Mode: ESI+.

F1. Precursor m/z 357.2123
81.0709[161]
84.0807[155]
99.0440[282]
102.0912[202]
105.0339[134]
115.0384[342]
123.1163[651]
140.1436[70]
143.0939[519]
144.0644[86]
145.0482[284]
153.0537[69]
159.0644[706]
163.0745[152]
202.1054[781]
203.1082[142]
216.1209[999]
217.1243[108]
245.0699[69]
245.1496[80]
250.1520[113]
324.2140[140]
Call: Likely magnesium adduct ion: MgC17H34N2O2Cl+. Eluted at 3.5 min.

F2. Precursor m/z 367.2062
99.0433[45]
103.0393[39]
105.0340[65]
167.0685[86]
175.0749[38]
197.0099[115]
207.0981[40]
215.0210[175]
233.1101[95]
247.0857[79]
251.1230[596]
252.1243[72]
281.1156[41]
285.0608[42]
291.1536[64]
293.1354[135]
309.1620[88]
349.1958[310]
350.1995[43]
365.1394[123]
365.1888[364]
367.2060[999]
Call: Best ion formula, uncertain: C18H32NaO6+. Eluted at 3.8 min.
Peaks: m/z 103.0393 C4H7O3+; m/z 105.0340 C7H5O+; m/z 207.0981 C10H16NaO3+; m/z 251.1230 C12H20NaO4+; m/z 291.1536 C15H24NaO4+ (C3H8O2 lost); m/z 293.1354 C14H22NaO5+ (C4H10O lost); m/z 349.1958 C18H30NaO5+ (H2O lost); m/z 367.2060 C18H32NaO6+ precursor

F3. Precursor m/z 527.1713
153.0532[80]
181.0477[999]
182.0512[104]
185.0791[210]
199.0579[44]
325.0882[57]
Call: Tentatively COc1cc(C(=O)OCC2OC(Oc3cc(OC)c(OC)c(OC)c3)C(O)C(O)C2O)cc(OC)c1O or a related isomer (C24H30O13, [M+H]+). Likely class: Tannins. Eluted at 3.7 min.
Peaks: m/z 153.0532 C8H9O3+; m/z 181.0477 C9H9O4+; m/z 185.0791 C9H13O4+; m/z 199.0579 C9H11O5+; m/z 325.0882 C15H17O8+
Ranked candidates for C24H30O13 [M+H]+: COc1cc(C(=O)OCC2OC(Oc3cc(OC)c(OC)c(OC)c3)C(O)C(O)C2O)cc(OC)c1O 0.12; COc1cc(OC)c(OC2OC(COC(=O)c3cc(OC)c(O)c(OC)c3)C(O)C(O)C2O)c(OC)c1 (in silico) 0.04; none of these 0.84

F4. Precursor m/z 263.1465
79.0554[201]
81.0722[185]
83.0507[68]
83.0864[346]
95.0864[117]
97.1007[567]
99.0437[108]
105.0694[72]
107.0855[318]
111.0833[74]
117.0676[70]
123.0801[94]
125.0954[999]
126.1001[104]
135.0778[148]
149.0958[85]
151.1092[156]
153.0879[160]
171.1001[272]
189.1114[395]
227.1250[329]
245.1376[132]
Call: Tentatively the lipid MG 9:1;O2 (C12H22O6, [M+H]+). A better scan would help confirm this. Eluted at 3.5 min.
Peaks: m/z 79.0554 C6H7+; m/z 83.0507 C5H7O+; m/z 83.0864 C6H11+; m/z 95.0864 C7H11+; m/z 97.1007 C7H13+; m/z 99.0437 C5H7O2+; m/z 105.0694 C8H9+; m/z 107.0855 C8H11+; m/z 123.0801 C8H11O+; m/z 125.0954 C8H13O+; m/z 149.0958 C10H13O+; m/z 171.1001 C9H15O3+ (C3H8O3 lost); m/z 189.1114 C9H17O4+ (C3H6O2 lost); m/z 227.1250 C12H19O4+ (2 H2O lost); m/z 245.1376 C12H21O5+ (H2O lost)

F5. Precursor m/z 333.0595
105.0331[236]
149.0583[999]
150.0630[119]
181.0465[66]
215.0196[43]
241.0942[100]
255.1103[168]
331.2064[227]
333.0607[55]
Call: Likely Sulfadimethoxine, COc1cc(NS(=O)(=O)c2ccc(N)cc2)nc(OC)n1 (C12H14N4O4S, [M+Na]+). Likely class: Benzene and substituted derivatives. This ion alone may not settle the call. Eluted at 3.9 min.
Peaks: m/z 105.0331 C7H5O+; m/z 333.0607 C12H14N4NaO4S+ precursor

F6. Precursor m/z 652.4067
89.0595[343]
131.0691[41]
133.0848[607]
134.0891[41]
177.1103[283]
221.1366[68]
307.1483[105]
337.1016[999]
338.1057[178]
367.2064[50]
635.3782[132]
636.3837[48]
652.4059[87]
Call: The ion is C28H62NO15+. Likely class: Organooxygen compounds. Eluted at 3.5 min.
Peaks: m/z 89.0595 C4H9O2+; m/z 131.0691 C6H11O3+; m/z 133.0848 C6H13O3+; m/z 177.1103 C8H17O4+; m/z 221.1366 C10H21O5+; m/z 307.1483 C24H19+; m/z 635.3782 C28H59O15+ (NH3 lost); m/z 652.4059 C28H62NO15+ precursor

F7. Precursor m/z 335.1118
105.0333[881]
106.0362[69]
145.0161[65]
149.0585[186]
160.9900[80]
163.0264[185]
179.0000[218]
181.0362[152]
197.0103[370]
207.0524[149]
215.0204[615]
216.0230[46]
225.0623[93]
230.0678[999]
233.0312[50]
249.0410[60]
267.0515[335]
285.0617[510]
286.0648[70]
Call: Reads as metal adduct ion. Eluted at 3.7 min.

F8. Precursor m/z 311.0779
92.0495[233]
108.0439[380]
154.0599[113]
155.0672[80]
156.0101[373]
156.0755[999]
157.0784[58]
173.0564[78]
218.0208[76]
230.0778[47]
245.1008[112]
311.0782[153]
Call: Likely Sulfadimethoxine, COc1cc(NS(=O)(=O)c2ccc(N)cc2)nc(OC)n1 (C12H14N4O4S, [M+H]+). Likely class: Benzene and substituted derivatives. Eluted at 3.9 min.
Peaks: m/z 92.0495 C6H6N+ (*c1ccc(N)cc1); m/z 108.0439 C6H6NO+; m/z 154.0599 C6H8N3O2+ (*Nc1cc(OC)nc(OC)n1); m/z 156.0755 C6H10N3O2+ (*Nc1cc(OC)nc(OC)n1); m/z 173.0564 C6H9N2O4+; m/z 245.1008 C12H13N4O2+ (H2O2S lost); m/z 311.0782 C12H15N4O4S+ precursor
Ranked candidates for C12H14N4O4S [M+H]+: Sulfadimethoxine, COc1cc(NS(=O)(=O)c2ccc(N)cc2)nc(OC)n1 0.79; sulphamoprine, COc1cc(OC)nc(NS(=O)(=O)c2ccc(N)cc2)n1 0.09; Sulfadoxine, COc1ncnc(NS(=O)(=O)c2ccc(N)cc2)c1OC 0.05; none of these 0.07

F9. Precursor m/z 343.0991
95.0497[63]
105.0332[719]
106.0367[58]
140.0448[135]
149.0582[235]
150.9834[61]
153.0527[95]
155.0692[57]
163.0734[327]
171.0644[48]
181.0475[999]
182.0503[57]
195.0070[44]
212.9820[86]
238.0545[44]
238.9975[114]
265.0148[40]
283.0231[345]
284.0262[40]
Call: Likely formula C15H20O10 ([M+H-H2O]+, ion C15H19O9+). A better scan would help confirm this. Eluted at 3.7 min.
Peaks: m/z 95.0497 C6H7O+; m/z 105.0332 C7H5O+; m/z 149.0582 C9H9O2+; m/z 153.0527 C8H9O3+; m/z 155.0692 C8H11O3+; m/z 163.0734 C10H11O2+; m/z 171.0644 C8H11O4+; m/z 181.0475 C9H9O4+
Ranked candidates for C15H20O10 [M+H-H2O]+: COc1cc(C(=O)OCC2OC(O)C(O)C(O)C2O)cc(OC)c1O 0.44; Benzoic acid + 1O, 2MeO, O-Hex, COc1cc(C(=O)OC2OC(CO)C(O)C(O)C2O)cc(OC)c1O 0.07; none of these 0.49

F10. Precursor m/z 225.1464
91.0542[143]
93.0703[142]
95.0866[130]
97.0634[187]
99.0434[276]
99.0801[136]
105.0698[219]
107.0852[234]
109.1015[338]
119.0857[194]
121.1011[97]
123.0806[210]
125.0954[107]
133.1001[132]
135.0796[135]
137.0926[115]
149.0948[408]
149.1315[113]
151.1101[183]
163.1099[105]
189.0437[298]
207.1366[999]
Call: Likely formula C13H20O3 ([M+H]+, ion C13H21O3+). A better scan would help confirm this. Eluted at 3.5 min.
Peaks: m/z 91.0542 C7H7+; m/z 93.0703 C7H9+; m/z 95.0866 C7H11+; m/z 97.0634 C6H9O+; m/z 99.0434 C5H7O2+; m/z 99.0801 C6H11O+; m/z 105.0698 C8H9+; m/z 107.0852 C8H11+; m/z 109.1015 C8H13+; m/z 119.0857 C9H11+; m/z 121.1011 C9H13+; m/z 123.0806 C8H11O+; m/z 125.0954 C8H13O+; m/z 133.1001 C10H13+ (C3H8O3 lost); m/z 135.0796 C9H11O+ (C4H10O2 lost); m/z 149.0948 C10H13O+ (C3H8O2 lost); m/z 149.1315 C11H17+ (C2H4O3 lost); m/z 151.1101 C10H15O+ (C3H6O2 lost); m/z 163.1099 C11H15O+ (C2H6O2 lost); m/z 207.1366 C13H19O2+ (H2O lost)

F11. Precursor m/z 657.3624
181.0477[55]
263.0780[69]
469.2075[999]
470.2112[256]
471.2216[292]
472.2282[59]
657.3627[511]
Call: The ion is C28H58NaO15+. This ion alone may not settle the call. Eluted at 3.5 min.

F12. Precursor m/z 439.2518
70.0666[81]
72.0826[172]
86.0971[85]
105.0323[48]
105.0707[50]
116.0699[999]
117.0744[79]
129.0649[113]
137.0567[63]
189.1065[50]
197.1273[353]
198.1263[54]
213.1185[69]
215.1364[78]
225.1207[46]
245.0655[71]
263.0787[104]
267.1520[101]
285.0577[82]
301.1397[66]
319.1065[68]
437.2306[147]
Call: Likely formula C21H34N4O6 ([M+H]+, ion C21H35N4O6+). A better scan would help confirm this. Eluted at 3.4 min.
Peaks: m/z 70.0666 C4H8N+; m/z 72.0826 C4H10N+; m/z 86.0971 C5H12N+; m/z 105.0323 C7H5O+; m/z 105.0707 C8H9+; m/z 116.0699 C5H10NO2+; m/z 129.0649 C5H9N2O2+; m/z 137.0567 C3H9N2O4+; m/z 197.1273 C10H17N2O2+; m/z 198.1263 C14H16N+; m/z 213.1185 C5H17N4O5+; m/z 215.1364 C10H19N2O3+; m/z 267.1520 C10H23N2O6+

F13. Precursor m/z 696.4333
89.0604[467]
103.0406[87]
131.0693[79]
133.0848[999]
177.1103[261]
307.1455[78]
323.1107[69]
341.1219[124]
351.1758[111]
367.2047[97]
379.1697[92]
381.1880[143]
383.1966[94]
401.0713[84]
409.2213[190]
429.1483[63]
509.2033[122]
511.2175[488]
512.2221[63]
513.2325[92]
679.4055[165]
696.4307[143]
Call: Tentatively HO-PEG15-OH, OCCOCCOCCOCCOCCOCCOCCOCCOCCOCCOCCOCCOCCOCCOCCO or a related isomer (C30H62O16, [M+NH4]+). A better scan would help confirm this. Eluted at 3.6 min.
Peaks: m/z 89.0604 C4H9O2+; m/z 103.0406 C4H7O3+; m/z 131.0693 C6H11O3+; m/z 133.0848 C6H13O3+; m/z 177.1103 C8H17O4+; m/z 307.1455 C24H19+; m/z 323.1107 C16H19O7+; m/z 341.1219 C16H21O8+; m/z 351.1758 C26H23O+; m/z 367.2047 C27H27O+; m/z 511.2175 C18H39O16+; m/z 679.4055 C30H63O16+ (NH3 lost); m/z 696.4307 C30H66NO16+ precursor
Ranked candidates for C30H62O16 [M+NH4]+: HO-PEG15-OH, OCCOCCOCCOCCOCCOCCOCCOCCOCCOCCOCCOCCOCCOCCOCCO 0.34; none of these 0.66

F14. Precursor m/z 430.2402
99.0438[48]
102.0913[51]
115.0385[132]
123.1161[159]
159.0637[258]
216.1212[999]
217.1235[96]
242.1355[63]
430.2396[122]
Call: Likely COC(=O)CCC(=O)OCCN1C(C)(C)CC(OC(=O)CCC(=O)OC)CC1(C)C (C21H35NO8, [M+H]+). Likely class: Carboxylic acids and derivatives. Eluted at 3.4 min.
Peaks: m/z 99.0438 C5H7O2+; m/z 102.0913 C5H12NO+; m/z 115.0385 C5H7O3+ (*C(=O)CCC(=O)OC); m/z 123.1161 C9H15+; m/z 159.0637 C7H11O4+ (*CCOC(=O)CCC(=O)OC); m/z 216.1212 C10H18NO4+; m/z 430.2396 C21H36NO8+ precursor
Ranked candidates for C21H35NO8 [M+H]+: COC(=O)CCC(=O)OCCN1C(C)(C)CC(OC(=O)CCC(=O)OC)CC1(C)C 0.78; none of these 0.22

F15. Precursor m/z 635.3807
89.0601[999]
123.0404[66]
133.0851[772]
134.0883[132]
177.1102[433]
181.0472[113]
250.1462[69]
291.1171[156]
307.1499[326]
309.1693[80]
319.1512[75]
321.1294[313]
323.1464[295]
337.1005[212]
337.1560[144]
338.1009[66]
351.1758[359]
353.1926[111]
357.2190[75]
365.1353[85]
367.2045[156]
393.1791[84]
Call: Likely HO-PEG14-OH, OCCOCCOCCOCCOCCOCCOCCOCCOCCOCCOCCOCCOCCOCCO (C28H58O15, [M+H]+). Likely class: Organooxygen compounds. Eluted at 3.5 min.
Peaks: m/z 89.0601 C4H9O2+ (*CCOCCO); m/z 133.0851 C6H13O3+ (*CCOCCOCCO); m/z 177.1102 C8H17O4+ (*CCOCCOCCOCCO); m/z 181.0472 C9H9O4+; m/z 307.1499 C24H19+; m/z 309.1693 C17H25O5+
Ranked candidates for C28H58O15 [M+H]+: HO-PEG14-OH, OCCOCCOCCOCCOCCOCCOCCOCCOCCOCCOCCOCCOCCOCCO 0.76; none of these 0.24

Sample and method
Organism: Homo sapiens
Instrument: maXis
Preparation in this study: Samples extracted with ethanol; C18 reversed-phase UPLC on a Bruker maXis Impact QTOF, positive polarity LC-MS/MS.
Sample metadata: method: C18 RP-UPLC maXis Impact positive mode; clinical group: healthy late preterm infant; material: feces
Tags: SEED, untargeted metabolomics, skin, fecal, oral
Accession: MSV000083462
